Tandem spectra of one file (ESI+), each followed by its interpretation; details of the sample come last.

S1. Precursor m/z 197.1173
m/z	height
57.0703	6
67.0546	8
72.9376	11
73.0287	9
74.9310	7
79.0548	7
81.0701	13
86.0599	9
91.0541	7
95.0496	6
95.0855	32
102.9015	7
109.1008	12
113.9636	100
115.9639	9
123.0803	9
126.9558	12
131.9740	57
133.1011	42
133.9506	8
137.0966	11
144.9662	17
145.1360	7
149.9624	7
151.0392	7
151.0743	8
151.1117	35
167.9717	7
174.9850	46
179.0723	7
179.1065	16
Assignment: Ion formula C11H17O3+; adduct and structure open. Some main peaks are unassigned, so the spectrum may be mixed. Retention 3.9 min.

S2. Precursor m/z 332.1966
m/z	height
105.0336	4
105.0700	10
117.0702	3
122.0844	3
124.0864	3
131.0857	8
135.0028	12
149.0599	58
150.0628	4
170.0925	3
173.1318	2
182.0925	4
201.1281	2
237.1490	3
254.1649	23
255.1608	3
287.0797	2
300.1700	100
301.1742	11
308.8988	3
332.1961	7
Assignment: Neutral losses: CH4O to 300.1700. Formula candidates: C18H26N3O3+ (73% of fragment height). Top candidate: [M+H]+ of C18H25N3O3. Assuming C18H26N3O3+: fragment formulas: 300.1700 C17H22N3O2+, 254.1649 C16H20N3+, 149.0599 C9H9O2+, 131.0857 C10H11+, 105.0700 C8H9+, 105.0336 C7H5O+. Retention 3.8 min.

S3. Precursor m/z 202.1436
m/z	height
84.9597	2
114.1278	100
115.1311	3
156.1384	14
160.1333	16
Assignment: Likely N-Acetylaminooctanoic acid, CCCCCCC(NC(C)=O)C(=O)O (C10H19NO3, [M+H]+). Class: Carboxylic acids and derivatives. Retention 3.8 min.
Fragment ions: 114.1278: C7H16N+ loss of C3H4O3; 156.1384: C9H18NO+ loss of CH2O2; 160.1333: C8H18NO2+ loss of C2H2O
Structure candidates for C10H19NO3 [M+H]+, most likely first: 0.73 N-Acetylaminooctanoic acid, CCCCCCC(NC(C)=O)C(=O)O; 0.27 other

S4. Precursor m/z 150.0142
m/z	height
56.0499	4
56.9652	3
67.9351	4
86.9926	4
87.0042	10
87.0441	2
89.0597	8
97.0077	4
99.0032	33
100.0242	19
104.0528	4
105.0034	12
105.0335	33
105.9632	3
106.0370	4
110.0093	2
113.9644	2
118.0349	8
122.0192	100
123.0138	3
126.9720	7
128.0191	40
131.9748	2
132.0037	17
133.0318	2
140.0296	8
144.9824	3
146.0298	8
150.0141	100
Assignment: Likely magnesium adduct ion: MgC4H7O3Na+. Retention 3.9 min.

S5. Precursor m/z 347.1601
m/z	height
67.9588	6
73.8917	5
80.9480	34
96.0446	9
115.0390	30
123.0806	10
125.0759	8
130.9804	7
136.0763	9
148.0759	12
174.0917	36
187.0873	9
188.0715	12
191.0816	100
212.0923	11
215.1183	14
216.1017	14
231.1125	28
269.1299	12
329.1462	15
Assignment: Likely formula C18H22N2O5 ([M+H]+, ion C18H23N2O5+). A better scan would help confirm this. Retention 4.0 min.
Fragment ions: 96.0446: C5H6NO+; 115.0390: C5H7O3+; 123.0806: C8H11O+; 136.0763: C8H10NO+; 148.0759: C9H10NO+; 174.0917: C11H12NO+; 187.0873: C11H11N2O+; 188.0715: C11H10NO2+; 191.0816: C10H11N2O2+; 212.0923: C10H14NO4+; 215.1183: C13H15N2O+; 216.1017: C13H14NO2+; 231.1125: C13H15N2O2+

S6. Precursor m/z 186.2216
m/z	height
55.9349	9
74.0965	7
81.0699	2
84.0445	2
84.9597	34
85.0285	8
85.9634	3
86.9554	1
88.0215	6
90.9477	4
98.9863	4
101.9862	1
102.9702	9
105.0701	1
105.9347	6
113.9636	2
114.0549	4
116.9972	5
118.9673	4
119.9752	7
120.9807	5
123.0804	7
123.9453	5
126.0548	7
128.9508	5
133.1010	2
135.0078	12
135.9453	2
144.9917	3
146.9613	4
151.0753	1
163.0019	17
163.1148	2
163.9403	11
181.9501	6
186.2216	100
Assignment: Best ion formula, uncertain: C12H28N+. The call may need more than this one scan. Retention 3.9 min.

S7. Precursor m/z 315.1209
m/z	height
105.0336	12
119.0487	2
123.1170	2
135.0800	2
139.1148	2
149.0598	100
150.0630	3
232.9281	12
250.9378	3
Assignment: Likely Diethylene glycol dibenzoate, O=C(OCCOCCOC(=O)c1ccccc1)c1ccccc1 (C18H18O5, [M+H]+). Retention 3.9 min.
Fragment ions: 105.0336: C7H5O+ benzoyl; 149.0598: C9H9O2+ (piece *CCOC(=O)c1ccccc1)
Structure candidates for C18H18O5 [M+H]+, most likely first: 0.83 Diethylene glycol dibenzoate, O=C(OCCOCCOC(=O)c1ccccc1)c1ccccc1; 0.17 other

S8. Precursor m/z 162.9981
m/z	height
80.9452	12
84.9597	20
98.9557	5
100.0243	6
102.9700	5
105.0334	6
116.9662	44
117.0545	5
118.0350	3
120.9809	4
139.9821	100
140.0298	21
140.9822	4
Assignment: Likely inorganic or metal-containing ion. A better scan would help confirm this. Retention 3.8 min.

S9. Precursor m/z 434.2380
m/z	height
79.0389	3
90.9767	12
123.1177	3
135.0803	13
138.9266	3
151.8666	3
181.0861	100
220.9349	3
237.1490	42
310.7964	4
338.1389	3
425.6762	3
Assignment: Likely formula C20H32O9 ([M+NH4]+, ion C20H36NO9+). Retention 4.0 min.
Fragment ions: 135.0803: C9H11O+; 181.0861: C10H13O3+; 237.1490: C14H21O3+

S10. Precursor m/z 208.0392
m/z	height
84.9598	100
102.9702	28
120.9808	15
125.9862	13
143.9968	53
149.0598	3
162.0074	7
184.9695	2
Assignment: Likely calcium adduct ion: CaC7H10N3O2+. Retention 3.8 min.

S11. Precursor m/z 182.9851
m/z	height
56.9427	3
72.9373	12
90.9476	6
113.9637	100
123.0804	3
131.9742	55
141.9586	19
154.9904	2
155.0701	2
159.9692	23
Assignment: Likely inorganic or metal-containing ion. Retention 3.9 min.

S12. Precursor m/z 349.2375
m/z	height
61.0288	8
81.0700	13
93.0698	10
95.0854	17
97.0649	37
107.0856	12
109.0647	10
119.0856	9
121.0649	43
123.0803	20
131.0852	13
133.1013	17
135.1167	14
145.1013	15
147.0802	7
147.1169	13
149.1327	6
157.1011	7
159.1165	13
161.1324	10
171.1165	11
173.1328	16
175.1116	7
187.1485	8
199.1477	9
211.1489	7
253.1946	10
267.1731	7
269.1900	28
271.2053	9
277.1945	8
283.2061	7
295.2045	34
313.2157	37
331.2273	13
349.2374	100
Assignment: [M+H]+ of C21H32O4; best candidate, uncertain: 20beta-dihydrocorticosterone, CC12CCC(=O)C=C1CCC1C2C(O)CC2(C)C(C(O)CO)CCC12. Class: Steroids and steroid derivatives. Retention 3.9 min.
Fragment ions: 61.0288: C2H5O2+; 81.0700: C6H9+; 93.0698: C7H9+; 95.0854: C7H11+; 97.0649: C6H9O+; 107.0856: C8H11+; 109.0647: C7H9O+; 119.0856: C9H11+; 121.0649: C8H9O+; 123.0803: C8H11O+; 131.0852: C10H11+; 133.1013: C10H13+; 135.1167: C10H15+; 145.1013: C11H13+; 147.0802: C10H11O+; 147.1169: C11H15+; 149.1327: C11H17+; 157.1011: C12H13+; 159.1165: C12H15+; 161.1324: C12H17+; 171.1165: C13H15+; 173.1328: C13H17+; 175.1116: C12H15O+; 187.1485: C14H19+; 199.1477: C15H19+; 253.1946: C19H25+ loss of C2H8O4; 269.1900: C19H25O+ loss of C2H8O3; 271.2053: C19H27O+ loss of C2H6O3; 277.1945: C21H25+ loss of H8O4; 283.2061: C20H27O+ loss of CH6O3; 313.2157: C21H29O2+ loss of 2 H2O; 331.2273: C21H31O3+ loss of H2O; 349.2374: C21H33O4+ (precursor)
Structure candidates for C21H32O4 [M+H]+, most likely first: 0.53 20beta-dihydrocorticosterone, CC12CCC(=O)C=C1CCC1C2C(O)CC2(C)C(C(O)CO)CCC12; 0.05 CC12CCC3C(CCC4=CC(=O)CC(O)C43C)C1CCC2C(O)CO; 0.42 other

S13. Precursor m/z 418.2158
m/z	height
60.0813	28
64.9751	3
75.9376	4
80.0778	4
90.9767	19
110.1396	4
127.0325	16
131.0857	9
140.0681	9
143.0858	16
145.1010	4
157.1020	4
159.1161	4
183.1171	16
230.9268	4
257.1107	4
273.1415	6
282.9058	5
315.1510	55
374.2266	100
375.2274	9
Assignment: Neutral losses: CO2 to 374.2266. Small ions: 143.0858 C11H11+, 131.0857 C10H11+, 60.0813 C3H10N+. Retention 3.8 min.

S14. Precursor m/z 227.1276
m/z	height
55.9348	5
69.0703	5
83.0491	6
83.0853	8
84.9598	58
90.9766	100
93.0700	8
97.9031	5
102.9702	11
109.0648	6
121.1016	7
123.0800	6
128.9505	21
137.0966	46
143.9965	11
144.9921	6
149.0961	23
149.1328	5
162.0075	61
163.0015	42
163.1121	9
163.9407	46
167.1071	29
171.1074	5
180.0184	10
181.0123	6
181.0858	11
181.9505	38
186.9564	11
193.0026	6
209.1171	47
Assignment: Ion formula C12H19O4+; adduct and structure open. A better scan would help confirm this. Some main peaks are unassigned, so the spectrum may be mixed. Retention 3.8 min.

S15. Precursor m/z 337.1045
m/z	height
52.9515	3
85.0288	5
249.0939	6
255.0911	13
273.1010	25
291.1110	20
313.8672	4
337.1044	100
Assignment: Ion formula C18H18NaO5+; adduct and structure open. Another ion of the same compound would help confirm this. Retention 4.0 min.
